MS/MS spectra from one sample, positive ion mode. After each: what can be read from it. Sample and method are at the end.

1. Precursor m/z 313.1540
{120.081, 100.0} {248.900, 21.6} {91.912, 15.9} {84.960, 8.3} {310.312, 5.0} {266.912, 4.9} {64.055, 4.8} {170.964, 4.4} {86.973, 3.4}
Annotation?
[M+H]+ of C18H20N2O3; probably Phe-Phe, NC(Cc1ccccc1)C(=O)NC(Cc1ccccc1)C(=O)O or a near isomer. Likely class: Carboxylic acids and derivatives. Confidence 0.78. Observed at 2.9 min.
Peaks:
  m/z 120.081 C8H10N+
Candidates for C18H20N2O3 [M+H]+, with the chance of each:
  Phe-Phe, NC(Cc1ccccc1)C(=O)NC(Cc1ccccc1)C(=O)O 78%
  other 22%

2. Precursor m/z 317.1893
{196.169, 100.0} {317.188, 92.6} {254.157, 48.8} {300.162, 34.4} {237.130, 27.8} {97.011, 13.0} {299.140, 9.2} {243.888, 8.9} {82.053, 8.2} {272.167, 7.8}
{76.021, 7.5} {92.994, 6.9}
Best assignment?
Likely formula C15H28N2O3S ([M+H]+, ion C15H29N2O3S+). Likely class: Carboxylic acids and derivatives. This scan alone may not settle the call. Confidence 0.71. Observed at 3.4 min.
Peaks:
  m/z 317.188 precursor
  m/z 300.162 C15H26NO3S+ (loss of NH3)
  m/z 272.167 C14H26NO2S+ (loss of CH3NO)
  m/z 254.157 C14H24NOS+ (loss of CH5NO2)
  m/z 237.130 C14H21OS+ (loss of CH8N2O2)
  m/z 196.169 C12H22NO+
  m/z 97.011 C5H5S+
  m/z 76.021 C2H6NS+

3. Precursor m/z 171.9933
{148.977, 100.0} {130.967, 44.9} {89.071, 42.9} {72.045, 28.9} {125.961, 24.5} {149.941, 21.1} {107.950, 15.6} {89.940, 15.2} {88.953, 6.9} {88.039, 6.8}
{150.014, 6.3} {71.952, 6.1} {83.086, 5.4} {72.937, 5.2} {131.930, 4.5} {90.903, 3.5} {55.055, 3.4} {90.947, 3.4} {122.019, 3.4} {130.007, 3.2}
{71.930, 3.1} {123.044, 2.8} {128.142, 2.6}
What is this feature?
Likely inorganic or metal-containing ion. Confidence 0.80. Observed at 4.0 min.

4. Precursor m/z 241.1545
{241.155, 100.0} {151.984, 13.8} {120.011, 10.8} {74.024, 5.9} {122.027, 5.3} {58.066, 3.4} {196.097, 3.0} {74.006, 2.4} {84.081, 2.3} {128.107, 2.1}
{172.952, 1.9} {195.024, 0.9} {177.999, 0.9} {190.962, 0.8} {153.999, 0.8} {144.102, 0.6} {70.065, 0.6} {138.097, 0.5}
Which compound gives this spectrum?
Ion formula probably C12H21N2O3+. Another ion of the same compound would help confirm this. Observed at 0.4 min.

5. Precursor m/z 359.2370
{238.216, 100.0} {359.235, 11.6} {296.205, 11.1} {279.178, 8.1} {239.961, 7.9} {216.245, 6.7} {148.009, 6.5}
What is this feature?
Likely formula C18H34N2O3S ([M+H]+, ion C18H35N2O3S+). Likely class: Carboxylic acids and derivatives. Confidence 0.71. Observed at 4.3 min.
Peaks:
  m/z 359.235 precursor
  m/z 296.205 C17H30NOS+ (loss of CH5NO2)
  m/z 279.178 C17H27OS+ (loss of CH8N2O2)
  m/z 238.216 C15H28NO+

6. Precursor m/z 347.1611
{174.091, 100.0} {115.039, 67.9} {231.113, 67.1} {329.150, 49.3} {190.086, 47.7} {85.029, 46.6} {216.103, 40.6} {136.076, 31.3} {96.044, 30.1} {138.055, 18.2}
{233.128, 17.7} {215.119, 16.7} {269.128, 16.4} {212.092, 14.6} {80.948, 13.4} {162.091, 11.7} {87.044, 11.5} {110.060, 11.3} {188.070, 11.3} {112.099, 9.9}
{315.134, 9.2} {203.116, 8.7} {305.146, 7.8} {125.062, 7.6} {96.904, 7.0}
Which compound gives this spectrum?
Likely formula C18H22N2O5 ([M+H]+, ion C18H23N2O5+). Confidence 0.84. Observed at 4.2 min.
Peaks:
  m/z 329.150 C18H21N2O4+ (loss of H2O)
  m/z 315.134 C17H19N2O4+ (loss of CH4O)
  m/z 269.128 C16H17N2O2+ (loss of C2H6O3)
  m/z 233.128 C13H17N2O2+
  m/z 231.113 C13H15N2O2+
  m/z 216.103 C13H14NO2+
  m/z 215.119 C13H15N2O+
  m/z 212.092 C10H14NO4+
  m/z 190.086 C11H12NO2+
  m/z 188.070 C11H10NO2+
  m/z 174.091 C11H12NO+
  m/z 162.091 C10H12NO+
  m/z 138.055 C7H8NO2+
  m/z 136.076 C8H10NO+
  m/z 115.039 C5H7O3+
  m/z 110.060 C6H8NO+
  m/z 96.044 C5H6NO+
  m/z 87.044 C4H7O2+
  m/z 85.029 C4H5O2+

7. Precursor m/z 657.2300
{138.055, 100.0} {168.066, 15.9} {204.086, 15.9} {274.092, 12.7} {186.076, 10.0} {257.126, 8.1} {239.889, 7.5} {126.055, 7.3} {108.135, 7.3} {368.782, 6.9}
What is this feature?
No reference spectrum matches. Ranked ion formulas (unconfirmed): C32H37N2O13+ (score 0.20, explains 79%). Low-mass fragments fit 168.066 C8H10NO3+, 138.055 C7H8NO2+, 126.055 C6H8NO2+. Observed at 4.4 min.

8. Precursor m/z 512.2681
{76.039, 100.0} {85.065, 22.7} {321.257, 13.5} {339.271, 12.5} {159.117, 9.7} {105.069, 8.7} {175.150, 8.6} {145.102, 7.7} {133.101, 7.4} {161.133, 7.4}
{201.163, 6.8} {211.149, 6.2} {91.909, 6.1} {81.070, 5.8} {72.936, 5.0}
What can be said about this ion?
Ion formula probably C26H42NO7S+. Likely class: Steroids and steroid derivatives. Confidence 0.72. Observed at 4.6 min.
Peaks:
  m/z 339.271 C21H39OS+
  m/z 321.257 C24H33+
  m/z 211.149 C16H19+
  m/z 201.163 C15H21+
  m/z 161.133 C12H17+
  m/z 159.117 C12H15+
  m/z 145.102 C11H13+
  m/z 133.101 C10H13+
  m/z 105.069 C8H9+
  m/z 85.065 C5H9O+
  m/z 81.070 C6H9+
  m/z 76.039 C2H6NO2+
Candidates, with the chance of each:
  CC(CCC(=O)NCC(=O)O)C1CCC2C3CC=C4CC(OS(=O)(=O)O)CCC4(C)C3CCC12C as [M+H]+ 27%
  CC(CCC(=O)NCC(=O)O)C1CCC2C3C(O)CC4CC(OS(=O)(=O)O)CCC4(C)C3CCC12C as [M+H-H2O]+ 5%
  other 68%

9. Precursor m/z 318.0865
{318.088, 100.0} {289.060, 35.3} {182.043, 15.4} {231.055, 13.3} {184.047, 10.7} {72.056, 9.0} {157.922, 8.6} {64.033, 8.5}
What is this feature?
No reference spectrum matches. Ranked ion formulas (unconfirmed): C10H16N5O5S+ (score 0.14, explains 77%). Low-mass fragments fit 72.056 C2H6N3+. Observed at 0.8 min.

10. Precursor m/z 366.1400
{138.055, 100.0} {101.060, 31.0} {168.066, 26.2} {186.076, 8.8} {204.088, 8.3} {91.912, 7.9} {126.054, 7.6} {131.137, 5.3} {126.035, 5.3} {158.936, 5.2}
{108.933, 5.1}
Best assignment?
Tentatively Gal.beta.1-4GlcNAc, CC(=O)NC1C(O)OC(CO)C(OC2OC(CO)C(O)C(O)C2O)C1O or a related isomer (C14H25NO11, [M+H-H2O]+). Likely class: Organooxygen compounds. Confidence 0.64. Observed at 4.4 min.
Peaks:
  m/z 186.076 C8H12NO4+
  m/z 168.066 C8H10NO3+
  m/z 138.055 C7H8NO2+
  m/z 101.060 C5H9O2+
Candidates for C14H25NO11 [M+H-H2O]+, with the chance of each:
  Gal.beta.1-4GlcNAc, CC(=O)NC1C(O)OC(CO)C(OC2OC(CO)C(O)C(O)C2O)C1O 64%
  Glycan Lacto-N-biose, CC(=O)NC1C(O)OC(CO)C(O)C1OC1OC(CO)C(O)C(O)C1O 6%
  other 30%

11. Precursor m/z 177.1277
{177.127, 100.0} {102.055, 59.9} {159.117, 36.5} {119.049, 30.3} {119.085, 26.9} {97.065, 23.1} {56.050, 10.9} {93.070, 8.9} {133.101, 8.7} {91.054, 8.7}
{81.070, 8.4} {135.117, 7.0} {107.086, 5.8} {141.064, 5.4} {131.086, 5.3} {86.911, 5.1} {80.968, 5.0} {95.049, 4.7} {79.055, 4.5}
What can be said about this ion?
Composition C12H17O+; not identified further. Confidence 1.00. Observed at 4.1 min.
Peaks:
  m/z 177.127 precursor
  m/z 159.117 C12H15+ (loss of H2O)
  m/z 135.117 C10H15+ (loss of C2H2O)
  m/z 133.101 C10H13+ (loss of C2H4O)
  m/z 131.086 C10H11+ (loss of C2H6O)
  m/z 119.085 C9H11+ (loss of C3H6O)
  m/z 119.049 C8H7O+ (loss of C4H10)
  m/z 107.086 C8H11+ (loss of C4H6O)
  m/z 97.065 C6H9O+ (loss of C6H8)
  m/z 95.049 C6H7O+ (loss of C6H10)
  m/z 93.070 C7H9+ (loss of C5H8O)
  m/z 91.054 C7H7+ (loss of C5H10O)
  m/z 81.070 C6H9+ (loss of C6H8O)
  m/z 79.055 C6H7+ (loss of C6H10O)

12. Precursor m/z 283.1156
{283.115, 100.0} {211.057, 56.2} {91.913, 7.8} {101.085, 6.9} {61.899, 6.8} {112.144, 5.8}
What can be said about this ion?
Ion formula probably C12H20NaO6+. Confidence 0.88. Observed at 4.0 min.
Peaks:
  m/z 283.115 precursor
  m/z 211.057 C8H12NaO5+ (loss of C4H8O)

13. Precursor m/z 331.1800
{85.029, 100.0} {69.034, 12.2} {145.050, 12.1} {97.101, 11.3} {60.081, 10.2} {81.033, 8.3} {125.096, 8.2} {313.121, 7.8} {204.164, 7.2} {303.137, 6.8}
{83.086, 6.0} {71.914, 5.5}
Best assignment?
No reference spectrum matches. Ranked ion formulas (unconfirmed): C14H27N4O3S+ (score 0.12, explains 67%). Low-mass fragments fit 125.096 C8H13O+, 97.101 C7H13+, 85.029 C4H5O2+, 83.086 C6H11+, 81.033 C5H5O+, 69.034 C4H5O+, 60.081 C3H10N+. Commonly read as 85.029 (the acylcarnitine marker), though other structures fit. Observed at 3.9 min.

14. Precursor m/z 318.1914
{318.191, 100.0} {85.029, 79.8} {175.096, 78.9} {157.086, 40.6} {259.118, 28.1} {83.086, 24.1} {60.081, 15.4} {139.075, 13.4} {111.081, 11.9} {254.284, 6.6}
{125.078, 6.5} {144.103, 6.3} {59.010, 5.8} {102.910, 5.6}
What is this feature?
Tentatively the lipid CAR 8:1;O2 (C15H27NO6, [M+H]+). Confidence 0.68. Observed at 2.3 min.
Peaks:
  m/z 318.191 precursor
  m/z 259.118 C12H19O6+ (loss of C3H9N)
  m/z 175.096 C8H15O4+
  m/z 157.086 C8H13O3+
  m/z 139.075 C8H11O2+
  m/z 111.081 C7H11O+
  m/z 85.029 C4H5O2+
  m/z 83.086 C6H11+
  m/z 60.081 C3H10N+

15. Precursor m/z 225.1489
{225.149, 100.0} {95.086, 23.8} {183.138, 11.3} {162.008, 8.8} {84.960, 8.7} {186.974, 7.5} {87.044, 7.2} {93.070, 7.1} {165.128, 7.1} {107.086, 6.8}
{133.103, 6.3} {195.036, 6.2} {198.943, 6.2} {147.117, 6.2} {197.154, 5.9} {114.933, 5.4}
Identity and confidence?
Ion formula probably C13H21O3+. Confidence 0.81. Observed at 3.8 min.
Peaks:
  m/z 225.149 precursor
  m/z 197.154 C12H21O2+ (loss of CO)
  m/z 183.138 C11H19O2+ (loss of C2H2O)
  m/z 165.128 C11H17O+ (loss of C2H4O2)
  m/z 147.117 C11H15+ (loss of C2H6O3)
  m/z 107.086 C8H11+
  m/z 95.086 C7H11+
  m/z 93.070 C7H9+
  m/z 87.044 C4H7O2+

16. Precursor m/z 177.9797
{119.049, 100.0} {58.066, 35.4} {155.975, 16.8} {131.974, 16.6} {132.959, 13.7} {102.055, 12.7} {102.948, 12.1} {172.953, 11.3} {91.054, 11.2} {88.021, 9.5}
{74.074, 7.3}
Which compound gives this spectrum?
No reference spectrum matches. No confident formula. Neutral losses: CH3NO to 132.959, CH2O2 to 131.974, C2H5NO2 to 102.948. Observed at 0.2 min.

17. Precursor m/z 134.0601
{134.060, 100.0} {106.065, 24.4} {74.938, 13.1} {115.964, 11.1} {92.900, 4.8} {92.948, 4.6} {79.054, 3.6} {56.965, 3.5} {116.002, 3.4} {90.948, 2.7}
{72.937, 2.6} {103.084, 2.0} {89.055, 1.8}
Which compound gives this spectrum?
Composition C8H8NO+; not identified further. Observed at 1.4 min.

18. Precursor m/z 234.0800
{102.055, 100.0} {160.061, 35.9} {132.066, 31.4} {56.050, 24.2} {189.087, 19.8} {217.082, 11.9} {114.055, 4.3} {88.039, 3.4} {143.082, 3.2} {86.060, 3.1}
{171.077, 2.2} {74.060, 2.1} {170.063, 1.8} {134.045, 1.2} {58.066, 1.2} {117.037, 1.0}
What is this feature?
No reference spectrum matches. Ranked ion formulas (unconfirmed): C9H16NO4S+ (score 0.60, explains 77%). If C9H16NO4S+: fragment formulas: 160.061 C6H10NO4+, 132.066 C5H10NO3+, 114.055 C5H8NO2+, 102.055 C4H8NO2+, 56.050 C3H6N+. Observed at 0.5 min.

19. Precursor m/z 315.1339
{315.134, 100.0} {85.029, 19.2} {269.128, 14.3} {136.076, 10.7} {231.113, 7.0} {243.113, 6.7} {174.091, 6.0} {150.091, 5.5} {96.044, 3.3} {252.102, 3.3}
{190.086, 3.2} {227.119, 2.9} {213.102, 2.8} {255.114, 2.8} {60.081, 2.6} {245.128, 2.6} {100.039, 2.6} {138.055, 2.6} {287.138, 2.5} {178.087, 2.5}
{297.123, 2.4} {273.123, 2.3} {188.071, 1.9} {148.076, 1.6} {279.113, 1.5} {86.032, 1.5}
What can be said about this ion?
Likely formula C17H18N2O4 ([M+H]+, ion C17H19N2O4+). This scan alone may not settle the call. Confidence 0.72. Observed at 4.5 min.
Peaks:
  m/z 315.134 precursor
  m/z 297.123 C17H17N2O3+ (loss of H2O)
  m/z 287.138 C16H19N2O3+ (loss of CO)
  m/z 279.113 C17H15N2O2+ (loss of 2 H2O)
  m/z 273.123 C15H17N2O3+ (loss of C2H2O)
  m/z 269.128 C16H17N2O2+ (loss of CH2O2)
  m/z 255.114 C15H15N2O2+ (loss of C2H4O2)
  m/z 252.102 C16H14NO2+ (loss of CH5NO2)
  m/z 245.128 C14H17N2O2+ (loss of C3H2O2)
  m/z 243.113 C14H15N2O2+ (loss of C3H4O2)
  m/z 231.113 C13H15N2O2+ (loss of C4H4O2)
  m/z 227.119 C14H15N2O+ (loss of C3H4O3)
  m/z 213.102 C13H13N2O+
  m/z 190.086 C11H12NO2+
  m/z 188.071 C11H10NO2+
  m/z 178.087 C10H12NO2+
  m/z 174.091 C11H12NO+
  m/z 150.091 C9H12NO+
  m/z 148.076 C9H10NO+
  m/z 138.055 C7H8NO2+
  m/z 136.076 C8H10NO+
  m/z 100.039 C4H6NO2+
  m/z 96.044 C5H6NO+
  m/z 85.029 C4H5O2+
  m/z 60.081 C3H10N+

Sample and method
Organism: Homo sapiens
Instrument: Q Exactive
Sampling clock time: 8:05
Method: C18 positive mode Q Exactive
Extract: methanol-water (4:1)
Time: Visit1
Clinical group: healthy baseline
Material: blood plasma
Project: ONR Primary - Human-Plasma
Tags: GNPS, metabolomics, sleep, humans
